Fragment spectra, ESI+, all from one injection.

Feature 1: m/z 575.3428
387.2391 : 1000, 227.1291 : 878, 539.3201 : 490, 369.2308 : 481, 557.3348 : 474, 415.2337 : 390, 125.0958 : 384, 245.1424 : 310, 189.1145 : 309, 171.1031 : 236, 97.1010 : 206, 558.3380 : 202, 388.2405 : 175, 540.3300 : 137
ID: Ion formula probably C29H51O11+. tR 4.4 min.
Peak assignments: 97.1010 C7H13+ | 125.0958 C8H13O+ | 227.1291 C12H19O4+ | 387.2391 C20H35O7+ | 415.2337 C21H35O8+ | 539.3201 C29H47O9+ (2 H2O lost) | 540.3300 C29H48O9+• | 557.3348 C29H49O10+ (H2O lost)

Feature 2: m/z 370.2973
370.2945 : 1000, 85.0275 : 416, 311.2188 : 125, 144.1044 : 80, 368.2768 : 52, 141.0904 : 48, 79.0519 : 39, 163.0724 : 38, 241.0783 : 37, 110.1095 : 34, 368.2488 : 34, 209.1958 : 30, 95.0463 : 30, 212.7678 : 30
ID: Ion formula probably C21H40NO4+. tR 4.4 min.

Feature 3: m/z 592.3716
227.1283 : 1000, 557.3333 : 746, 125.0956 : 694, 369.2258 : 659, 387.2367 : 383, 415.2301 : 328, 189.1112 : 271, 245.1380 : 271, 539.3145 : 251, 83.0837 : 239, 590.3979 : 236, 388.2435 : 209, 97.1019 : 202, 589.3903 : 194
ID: The ion is C29H54NO11+. A better scan would help confirm this. tR 4.4 min.

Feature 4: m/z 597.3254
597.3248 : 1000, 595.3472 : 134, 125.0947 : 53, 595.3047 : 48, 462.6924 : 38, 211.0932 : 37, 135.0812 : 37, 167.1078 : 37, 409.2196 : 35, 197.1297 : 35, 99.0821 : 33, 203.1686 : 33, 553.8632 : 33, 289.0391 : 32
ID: The ion is C29H50NaO11+. A better scan would help confirm this. tR 4.4 min.

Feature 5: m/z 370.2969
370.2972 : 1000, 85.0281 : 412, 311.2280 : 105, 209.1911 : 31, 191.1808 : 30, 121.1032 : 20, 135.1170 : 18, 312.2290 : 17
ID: The ion is C21H40NO4+. A better scan would help confirm this. tR 4.4 min.
Peak assignments: 85.0281 C4H5O2+ | 135.1170 C10H15+ | 191.1808 C14H23+ | 209.1911 C14H25O+ | 370.2972 precursor

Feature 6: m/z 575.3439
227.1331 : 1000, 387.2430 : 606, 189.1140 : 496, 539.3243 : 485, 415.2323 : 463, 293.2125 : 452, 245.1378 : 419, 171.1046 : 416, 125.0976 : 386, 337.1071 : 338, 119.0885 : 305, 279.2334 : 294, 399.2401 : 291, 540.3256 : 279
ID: The ion is C29H51O11+. A better scan would help confirm this. tR 4.4 min.

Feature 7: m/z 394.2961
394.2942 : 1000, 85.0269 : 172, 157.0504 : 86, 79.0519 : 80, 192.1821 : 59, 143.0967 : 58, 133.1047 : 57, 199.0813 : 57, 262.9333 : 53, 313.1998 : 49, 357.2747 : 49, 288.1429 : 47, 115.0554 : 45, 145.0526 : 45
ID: The ion is C23H40NO4+. A better scan would help confirm this. tR 4.5 min.

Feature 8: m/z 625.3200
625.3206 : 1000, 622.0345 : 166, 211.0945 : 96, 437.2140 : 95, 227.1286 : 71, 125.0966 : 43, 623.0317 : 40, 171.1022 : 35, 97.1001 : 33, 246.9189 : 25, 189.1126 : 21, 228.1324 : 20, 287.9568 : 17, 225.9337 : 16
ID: Ion formula probably C30H50NaO12+. A better scan would help confirm this. tR 4.5 min.
Peak assignments: 125.0966 C8H13O+ | 171.1022 C9H15O3+ | 189.1126 C9H17O4+ | 211.0945 C9H16NaO4+ | 227.1286 C12H19O4+ | 437.2140 C21H34NaO8+ | 625.3206 precursor

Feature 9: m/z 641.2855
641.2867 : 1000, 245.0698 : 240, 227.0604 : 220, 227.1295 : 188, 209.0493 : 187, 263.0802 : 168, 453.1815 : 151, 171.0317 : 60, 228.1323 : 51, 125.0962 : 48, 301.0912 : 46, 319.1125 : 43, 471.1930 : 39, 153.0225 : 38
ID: Not annotated. tR 4.5 min.

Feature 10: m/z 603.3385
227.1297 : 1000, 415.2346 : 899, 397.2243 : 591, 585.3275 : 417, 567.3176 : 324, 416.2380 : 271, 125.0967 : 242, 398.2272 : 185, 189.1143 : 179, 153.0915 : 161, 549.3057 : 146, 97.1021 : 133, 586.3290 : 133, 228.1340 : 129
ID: The ion is C30H51O12+. tR 4.5 min.
Peak assignments: 97.1021 C7H13+ | 125.0967 C8H13O+ | 153.0915 C9H13O2+ | 397.2243 C21H33O7+ | 415.2346 C21H35O8+ | 549.3057 C30H45O9+ (3 H2O lost) | 567.3176 C30H47O10+ (2 H2O lost) | 585.3275 C30H49O11+ (H2O lost)

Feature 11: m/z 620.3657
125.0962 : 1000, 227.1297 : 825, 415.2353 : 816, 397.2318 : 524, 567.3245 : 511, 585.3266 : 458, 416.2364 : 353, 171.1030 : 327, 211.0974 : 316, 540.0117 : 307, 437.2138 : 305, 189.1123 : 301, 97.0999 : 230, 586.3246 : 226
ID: Ion formula probably C30H54NO12+. tR 4.5 min.
Peak assignments: 125.0962 C8H13O+ | 171.1030 C9H15O3+ | 189.1123 C9H17O4+ | 211.0974 C11H15O4+ | 415.2353 C21H35O8+ | 585.3266 C30H49O11+ (H2O + NH3 lost) | 586.3246 C29H48NO11+ (CH6O lost)

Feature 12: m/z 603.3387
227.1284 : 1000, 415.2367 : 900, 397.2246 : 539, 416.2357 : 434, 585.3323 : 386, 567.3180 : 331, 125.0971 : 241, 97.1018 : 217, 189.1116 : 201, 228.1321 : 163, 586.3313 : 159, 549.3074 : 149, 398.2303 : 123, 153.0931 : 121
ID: Ion formula probably C30H51O12+. tR 4.5 min.
Peak assignments: 97.1018 C7H13+ | 125.0971 C8H13O+ | 189.1116 C9H17O4+ | 227.1284 C12H19O4+ | 397.2246 C21H33O7+ | 549.3074 C30H45O9+ (3 H2O lost) | 567.3180 C30H47O10+ (2 H2O lost)

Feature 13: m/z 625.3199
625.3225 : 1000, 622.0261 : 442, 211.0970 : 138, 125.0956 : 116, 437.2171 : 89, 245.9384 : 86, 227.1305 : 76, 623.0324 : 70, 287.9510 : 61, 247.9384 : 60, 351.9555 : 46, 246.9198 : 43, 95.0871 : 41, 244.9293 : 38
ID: Ion formula probably C30H50NaO12+. A better scan would help confirm this. tR 4.5 min.

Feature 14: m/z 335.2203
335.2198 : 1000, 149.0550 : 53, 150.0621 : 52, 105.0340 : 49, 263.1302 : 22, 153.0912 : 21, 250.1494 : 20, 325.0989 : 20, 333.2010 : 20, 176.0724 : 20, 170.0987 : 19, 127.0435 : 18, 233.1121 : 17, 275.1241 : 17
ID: Ion formula probably C18H32NaO4+. A better scan would help confirm this. tR 4.5 min.

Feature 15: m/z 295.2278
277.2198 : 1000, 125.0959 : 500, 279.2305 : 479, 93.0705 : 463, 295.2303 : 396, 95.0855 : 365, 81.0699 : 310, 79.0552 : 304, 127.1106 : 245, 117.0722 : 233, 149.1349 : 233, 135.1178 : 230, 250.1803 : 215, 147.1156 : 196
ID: By mass alone: 135.1178 C10H15+, 95.0855 C7H11+, 93.0705 C7H9+, 81.0699 C6H9+, 79.0552 C6H7+. tR 4.5 min.

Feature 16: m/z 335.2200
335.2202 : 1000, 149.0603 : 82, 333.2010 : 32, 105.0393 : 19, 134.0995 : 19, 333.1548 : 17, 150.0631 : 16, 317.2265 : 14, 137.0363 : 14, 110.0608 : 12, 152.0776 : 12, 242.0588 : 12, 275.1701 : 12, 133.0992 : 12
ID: Ion formula probably C18H32NaO4+. tR 4.5 min.

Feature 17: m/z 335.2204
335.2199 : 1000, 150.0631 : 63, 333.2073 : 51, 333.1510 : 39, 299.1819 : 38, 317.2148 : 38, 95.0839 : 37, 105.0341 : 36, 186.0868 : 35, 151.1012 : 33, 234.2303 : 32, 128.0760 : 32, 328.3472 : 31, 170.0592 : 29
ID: Ion formula probably C18H32NaO4+. tR 4.6 min.

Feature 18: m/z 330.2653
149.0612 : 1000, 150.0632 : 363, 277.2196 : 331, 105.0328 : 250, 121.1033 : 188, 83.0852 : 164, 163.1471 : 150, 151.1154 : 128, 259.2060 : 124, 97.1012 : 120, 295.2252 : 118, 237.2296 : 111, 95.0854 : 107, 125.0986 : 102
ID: Ion formula probably C18H36NO4+. tR 4.6 min.

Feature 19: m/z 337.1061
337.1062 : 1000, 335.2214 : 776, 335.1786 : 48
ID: The ion is C18H18NaO5+. Another ion of the same compound would help confirm this. tR 4.6 min.

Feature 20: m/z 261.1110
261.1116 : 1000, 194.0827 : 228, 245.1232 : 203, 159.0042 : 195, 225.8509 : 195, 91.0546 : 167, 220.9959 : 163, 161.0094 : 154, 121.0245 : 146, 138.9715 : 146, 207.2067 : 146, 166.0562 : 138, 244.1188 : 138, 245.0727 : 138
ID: Ion formula probably C13H18NaO4+. A better scan would help confirm this. Some main peaks are unassigned, so the spectrum may be mixed. tR 4.6 min.

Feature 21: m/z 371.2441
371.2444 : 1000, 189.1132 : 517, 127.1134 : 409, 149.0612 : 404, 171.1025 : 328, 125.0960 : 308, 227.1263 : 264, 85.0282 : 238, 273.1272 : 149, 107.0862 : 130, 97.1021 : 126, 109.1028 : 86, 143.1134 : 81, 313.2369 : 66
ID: Ion formula probably C20H35O6+. A better scan would help confirm this. tR 4.8 min.
Peak assignments: 85.0282 C4H5O2+ | 97.1021 C7H13+ | 107.0862 C8H11+ | 125.0960 C8H13O+ | 171.1025 C9H15O3+ | 189.1132 C9H17O4+ | 313.2369 C18H33O4+ (C2H2O2 lost) | 371.2444 precursor

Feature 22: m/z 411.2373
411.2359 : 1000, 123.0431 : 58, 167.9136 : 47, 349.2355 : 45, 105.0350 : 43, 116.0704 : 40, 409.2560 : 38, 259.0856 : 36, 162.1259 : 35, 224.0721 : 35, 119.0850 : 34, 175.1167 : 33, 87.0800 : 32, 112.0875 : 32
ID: Ion formula probably C20H36NaO7+. Another ion of the same compound would help confirm this. tR 4.8 min.

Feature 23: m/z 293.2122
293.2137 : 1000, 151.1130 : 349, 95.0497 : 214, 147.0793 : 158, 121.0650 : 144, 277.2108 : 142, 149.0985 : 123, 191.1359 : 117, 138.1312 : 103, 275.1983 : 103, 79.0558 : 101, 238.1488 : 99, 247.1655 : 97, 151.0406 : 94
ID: By mass alone: 95.0497 C6H7O+. tR 4.9 min.

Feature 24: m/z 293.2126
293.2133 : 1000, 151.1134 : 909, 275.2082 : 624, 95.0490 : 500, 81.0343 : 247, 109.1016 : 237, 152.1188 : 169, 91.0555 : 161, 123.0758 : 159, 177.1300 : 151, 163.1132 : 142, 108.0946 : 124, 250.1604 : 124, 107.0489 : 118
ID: Ion formula probably C18H29O3+. tR 4.9 min.

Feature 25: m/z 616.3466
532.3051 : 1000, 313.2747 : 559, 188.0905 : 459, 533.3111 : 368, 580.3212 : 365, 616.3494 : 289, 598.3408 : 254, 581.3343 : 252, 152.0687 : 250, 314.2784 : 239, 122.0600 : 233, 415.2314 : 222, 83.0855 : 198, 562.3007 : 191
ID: Likely formula C27H54NO12P ([M+H]+, ion C27H55NO12P+). Class: Glycerophospholipids. A better scan would help confirm this. tR 4.9 min.
Peak assignments: 83.0855 C6H11+ | 122.0600 C7H8NO+ | 313.2747 C19H37O3+ | 532.3051 C26H47NO8P+ (CH8O4 lost) | 562.3007 C23H49NO12P+ (C4H6 lost) | 616.3494 precursor
Candidates for C27H54NO12P [M+H]+, with the chance of each: CCCCCCCCCCCCCCCC(=O)OCC(O)COP(=O)(O)OCCNCC1(O)OCC(O)C(O)C1O (0.28) | CCCCCCCCCCCCCCCC(=O)OC(CO)COP(=O)(O)OCCNCC1(O)OCC(O)C(O)C1O (0.09) | something else (0.63)

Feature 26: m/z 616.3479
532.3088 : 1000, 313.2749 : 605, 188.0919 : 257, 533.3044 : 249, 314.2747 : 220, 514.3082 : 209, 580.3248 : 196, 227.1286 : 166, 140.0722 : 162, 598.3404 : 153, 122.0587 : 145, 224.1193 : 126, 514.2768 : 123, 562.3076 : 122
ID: The ion is C27H55NO12P+. A better scan would help confirm this. tR 4.9 min.

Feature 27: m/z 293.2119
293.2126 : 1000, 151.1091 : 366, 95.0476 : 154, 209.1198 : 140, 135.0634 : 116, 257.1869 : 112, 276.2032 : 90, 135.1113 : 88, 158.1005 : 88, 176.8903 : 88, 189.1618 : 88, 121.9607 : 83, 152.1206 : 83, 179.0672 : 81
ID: The ion is C18H29O3+. A better scan would help confirm this. tR 5.0 min.

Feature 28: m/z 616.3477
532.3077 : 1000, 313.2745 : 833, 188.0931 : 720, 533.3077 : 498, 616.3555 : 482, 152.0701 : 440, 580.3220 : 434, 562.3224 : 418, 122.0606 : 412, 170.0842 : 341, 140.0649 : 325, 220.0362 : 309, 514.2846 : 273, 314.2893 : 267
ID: The ion is C27H55NO12P+. A better scan would help confirm this. tR 5.0 min.

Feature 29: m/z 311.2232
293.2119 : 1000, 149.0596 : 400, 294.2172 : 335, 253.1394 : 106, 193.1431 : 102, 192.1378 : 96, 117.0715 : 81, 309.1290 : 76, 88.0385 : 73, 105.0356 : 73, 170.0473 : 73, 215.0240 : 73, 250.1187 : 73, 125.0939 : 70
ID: Likely formula C18H30O4 ([M+H]+, ion C18H31O4+). tR 5.0 min.
Peak assignments: 149.0596 C9H9O2+ | 193.1431 C9H21O4+ | 293.2119 C18H29O3+ (H2O lost)
Candidates for C18H30O4 [M+H]+, with the chance of each: Plymuthipyranone B, CCCCCCCCCC1CC(=O)C(=C(O)CCC)C(=O)O1 (0.10) | 3-(1-hydroxyoctylidene)-6-pentyloxane-2,4-dione, CCCCCCCC(O)=C1C(=O)CC(CCCCC)OC1=O (0.04) | something else (0.86)

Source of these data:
Organism: Homo sapiens
Mass spectrometer: maXis
Preparation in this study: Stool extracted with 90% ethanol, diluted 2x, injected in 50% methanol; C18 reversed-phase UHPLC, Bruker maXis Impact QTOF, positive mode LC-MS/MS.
Clinical group: rotavirus vaccine responder
Treatment: antibiotic use: <6 months
Extract: 90% ethanol
Material: stool
Cesarean delivery: Yes
Study: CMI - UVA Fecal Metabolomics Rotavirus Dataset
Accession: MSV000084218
